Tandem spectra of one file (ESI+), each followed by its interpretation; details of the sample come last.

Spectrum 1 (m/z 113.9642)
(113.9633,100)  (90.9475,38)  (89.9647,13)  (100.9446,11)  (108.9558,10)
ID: Likely iron adduct ion: FeC2H4NO+. Estimated probability 0.96. RT = 1.7 min

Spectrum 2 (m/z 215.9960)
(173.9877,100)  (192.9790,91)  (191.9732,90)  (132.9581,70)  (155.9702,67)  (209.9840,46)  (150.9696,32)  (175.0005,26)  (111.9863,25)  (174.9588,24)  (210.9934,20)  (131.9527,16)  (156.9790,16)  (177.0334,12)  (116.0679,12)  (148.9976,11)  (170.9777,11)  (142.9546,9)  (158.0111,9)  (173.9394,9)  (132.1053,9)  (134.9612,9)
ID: Likely inorganic or metal-containing ion. Estimated probability 0.80. RT = 1.7 min

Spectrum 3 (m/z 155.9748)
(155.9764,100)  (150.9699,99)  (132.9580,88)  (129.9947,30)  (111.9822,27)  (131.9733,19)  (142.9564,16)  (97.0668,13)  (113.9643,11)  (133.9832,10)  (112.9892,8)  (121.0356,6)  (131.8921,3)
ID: Likely inorganic or metal-containing ion. Estimated probability 0.80. RT = 1.7 min

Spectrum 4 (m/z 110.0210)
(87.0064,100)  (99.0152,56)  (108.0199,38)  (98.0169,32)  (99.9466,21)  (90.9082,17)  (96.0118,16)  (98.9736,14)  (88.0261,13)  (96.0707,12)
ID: Likely magnesium adduct ion: MgC2H4N3O+. A better scan would help confirm this. Estimated probability 0.90. RT = 1.7 min

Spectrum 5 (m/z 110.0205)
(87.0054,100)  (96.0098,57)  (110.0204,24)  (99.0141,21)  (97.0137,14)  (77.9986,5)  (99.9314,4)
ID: Likely magnesium adduct ion: MgC2H4N3O+. A better scan would help confirm this. Estimated probability 0.89. RT = 1.8 min

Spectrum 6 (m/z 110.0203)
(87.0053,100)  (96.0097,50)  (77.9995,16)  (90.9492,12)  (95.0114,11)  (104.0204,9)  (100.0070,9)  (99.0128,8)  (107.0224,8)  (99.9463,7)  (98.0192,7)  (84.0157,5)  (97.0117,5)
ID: Likely magnesium adduct ion: MgC2H4N3O+. A better scan would help confirm this. Estimated probability 0.90. RT = 1.8 min

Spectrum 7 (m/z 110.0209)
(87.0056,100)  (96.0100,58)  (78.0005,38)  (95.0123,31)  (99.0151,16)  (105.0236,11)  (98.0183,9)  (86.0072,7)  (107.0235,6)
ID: Likely magnesium adduct ion: MgC2H7O2Na+. Estimated probability 0.81. RT = 1.8 min

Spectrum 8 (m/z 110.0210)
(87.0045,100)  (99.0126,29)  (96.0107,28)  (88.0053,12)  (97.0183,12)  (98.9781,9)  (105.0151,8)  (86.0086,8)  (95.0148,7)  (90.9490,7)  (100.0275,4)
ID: Likely magnesium adduct ion: MgC2H4N3O+. A better scan would help confirm this. Estimated probability 0.90. RT = 1.8 min

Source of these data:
Organism: Mus musculus
Acquired on: maXis
Dataset: CalTech murine model autism study
Accession: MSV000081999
